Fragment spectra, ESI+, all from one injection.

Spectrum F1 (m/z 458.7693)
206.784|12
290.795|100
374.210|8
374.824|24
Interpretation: Likely inorganic or metal-containing ion. (p = 0.65). Elutes at 636 s. Collision energy 35.

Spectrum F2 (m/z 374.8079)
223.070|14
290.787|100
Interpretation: Likely inorganic or metal-containing ion. (p = 0.65). Elutes at 637 s. Collision energy 35.

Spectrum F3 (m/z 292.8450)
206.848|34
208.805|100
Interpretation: Likely inorganic or metal-containing ion. (p = 0.80). Elutes at 642 s. Collision energy 35.

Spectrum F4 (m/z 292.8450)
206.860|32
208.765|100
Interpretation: Likely inorganic or metal-containing ion. A better scan would help confirm this. (p = 0.78). Elutes at 644 s. Collision energy 35.

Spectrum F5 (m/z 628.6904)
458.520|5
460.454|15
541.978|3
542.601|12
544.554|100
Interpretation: Likely inorganic or metal-containing ion. (p = 0.65). Elutes at 647 s. Collision energy 35.

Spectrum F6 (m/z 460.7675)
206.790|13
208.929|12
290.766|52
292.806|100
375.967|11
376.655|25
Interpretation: Likely inorganic or metal-containing ion. (p = 0.65). Elutes at 648 s. Collision energy 35.

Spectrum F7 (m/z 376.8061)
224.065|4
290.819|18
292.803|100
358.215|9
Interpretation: Likely inorganic or metal-containing ion. (p = 0.65). Elutes at 652 s. Collision energy 35.

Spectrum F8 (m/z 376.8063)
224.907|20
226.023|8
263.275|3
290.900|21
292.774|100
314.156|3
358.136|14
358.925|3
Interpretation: Likely inorganic or metal-containing ion. (p = 0.65). Elutes at 654 s. Collision energy 35.

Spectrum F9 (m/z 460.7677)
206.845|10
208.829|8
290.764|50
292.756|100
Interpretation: Likely inorganic or metal-containing ion. (p = 0.65). Elutes at 654 s. Collision energy 35.

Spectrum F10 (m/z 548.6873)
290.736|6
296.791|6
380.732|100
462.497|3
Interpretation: Likely inorganic or metal-containing ion. (p = 0.65). Elutes at 654 s. Collision energy 35.

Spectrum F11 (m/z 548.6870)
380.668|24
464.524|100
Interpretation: Likely inorganic or metal-containing ion. (p = 0.65). Elutes at 657 s. Collision energy 35.

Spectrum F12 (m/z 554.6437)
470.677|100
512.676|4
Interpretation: Likely inorganic or metal-containing ion. (p = 0.65). Elutes at 660 s. Collision energy 35.

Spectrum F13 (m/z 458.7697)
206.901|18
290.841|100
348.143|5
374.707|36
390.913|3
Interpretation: Likely inorganic or metal-containing ion. (p = 0.65). Elutes at 662 s. Collision energy 35.

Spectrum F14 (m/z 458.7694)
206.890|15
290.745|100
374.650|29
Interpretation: Likely inorganic or metal-containing ion. (p = 0.65). Elutes at 664 s. Collision energy 35.

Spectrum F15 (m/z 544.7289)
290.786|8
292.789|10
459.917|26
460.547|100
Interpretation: Likely inorganic or metal-containing ion. (p = 0.65). Elutes at 668 s. Collision energy 35.

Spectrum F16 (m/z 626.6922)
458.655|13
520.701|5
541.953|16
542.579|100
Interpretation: Likely inorganic or metal-containing ion. (p = 0.65). Elutes at 669 s. Collision energy 35.

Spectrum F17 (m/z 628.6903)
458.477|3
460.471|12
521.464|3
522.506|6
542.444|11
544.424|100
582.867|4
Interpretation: Likely inorganic or metal-containing ion. A better scan would help confirm this. (p = 0.78). Elutes at 669 s. Collision energy 35.

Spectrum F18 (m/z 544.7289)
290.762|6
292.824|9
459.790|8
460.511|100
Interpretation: Likely inorganic or metal-containing ion. (p = 0.65). Elutes at 670 s. Collision energy 35.

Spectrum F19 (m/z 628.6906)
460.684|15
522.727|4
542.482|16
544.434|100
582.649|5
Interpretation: Likely inorganic or metal-containing ion. A better scan would help confirm this. (p = 0.78). Elutes at 673 s. Collision energy 35.

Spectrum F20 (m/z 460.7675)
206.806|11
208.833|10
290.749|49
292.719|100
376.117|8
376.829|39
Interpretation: Likely inorganic or metal-containing ion. (p = 0.65). Elutes at 675 s. Collision energy 35.

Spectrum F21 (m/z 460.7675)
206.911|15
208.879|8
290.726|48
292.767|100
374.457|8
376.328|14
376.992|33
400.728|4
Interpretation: Likely inorganic or metal-containing ion. (p = 0.65). Elutes at 679 s. Collision energy 35.

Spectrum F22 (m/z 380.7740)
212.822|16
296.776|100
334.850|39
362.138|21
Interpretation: Likely inorganic or metal-containing ion. (p = 0.65). Elutes at 679 s. Collision energy 35.

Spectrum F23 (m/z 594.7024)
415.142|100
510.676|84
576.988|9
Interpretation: Likely inorganic or metal-containing ion. A better scan would help confirm this. (p = 0.78). Elutes at 681 s. Collision energy 35.

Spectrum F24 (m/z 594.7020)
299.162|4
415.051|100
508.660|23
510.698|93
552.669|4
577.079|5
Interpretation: Likely inorganic or metal-containing ion. (p = 0.80). Elutes at 683 s. Collision energy 35.

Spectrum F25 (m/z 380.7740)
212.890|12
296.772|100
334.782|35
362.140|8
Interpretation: Likely inorganic or metal-containing ion. (p = 0.65). Elutes at 683 s. Collision energy 35.

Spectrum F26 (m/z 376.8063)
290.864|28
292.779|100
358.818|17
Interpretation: Likely inorganic or metal-containing ion. (p = 0.65). Elutes at 689 s. Collision energy 35.

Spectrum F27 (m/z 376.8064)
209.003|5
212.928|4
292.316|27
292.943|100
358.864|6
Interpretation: Likely inorganic or metal-containing ion. (p = 0.65). Elutes at 691 s. Collision energy 35.

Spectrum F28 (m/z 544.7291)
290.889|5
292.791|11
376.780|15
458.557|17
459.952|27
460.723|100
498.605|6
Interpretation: Likely inorganic or metal-containing ion. (p = 0.65). Elutes at 695 s. Collision energy 35.

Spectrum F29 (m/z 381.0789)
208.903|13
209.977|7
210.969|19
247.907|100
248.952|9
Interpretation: Likely inorganic or metal-containing ion. (p = 0.65) The spectrum may be mixed. Elutes at 700 s. Collision energy 35.

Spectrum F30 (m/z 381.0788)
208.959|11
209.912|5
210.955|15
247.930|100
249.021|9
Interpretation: Likely inorganic or metal-containing ion. (p = 0.65). Elutes at 701 s. Collision energy 35.

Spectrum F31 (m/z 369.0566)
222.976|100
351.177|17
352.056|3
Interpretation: Formula candidates: C15H17N2O5S2+ (score 0.21, explains 58%). Elutes at 702 s. Collision energy 35.

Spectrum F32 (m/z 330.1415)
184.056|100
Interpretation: Formula candidates: C20H22ClFN+ (score 0.27, explains 67%). Elutes at 707 s. Collision energy 35.

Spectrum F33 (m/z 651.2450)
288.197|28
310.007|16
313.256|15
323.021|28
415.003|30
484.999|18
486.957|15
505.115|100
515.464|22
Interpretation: [M+NH4]+ of C23H39NO19; a weak lead is Glycan 3'-Sialyllactose, CC(=O)NC1C(O)CC(OC2C(O)C(CO)OC(OC3C(CO)OC(O)C(O)C3O)C2O)(C(=O)O)OC1C(O)C(O)CO or something close to it. (p = 0.56). Elutes at 715 s. Collision energy 35.
Assigned peaks: 288.197: C18H26NO2+; 310.007: C11H6N2O9+•; 323.021: C5H11N2O14+; 505.115: C15H25N2O17+

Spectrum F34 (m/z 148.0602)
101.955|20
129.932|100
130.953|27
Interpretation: Composition C5H10NO4+; not identified further. Much of the strong signal is not assigned to this ion. Elutes at 718 s. Collision energy 35.

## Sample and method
Listed for the study as a whole: Petroselinum crispum, blank sample
Mass spectrometer: LTQ-FT (Thermo Fisher Scientific)
Run details: treatment: greenhouse grown; tissue: shoot; organism: Petroselinum crispum; cultivar: Paramount
Study: LC-MS analysis of parsley
Accession: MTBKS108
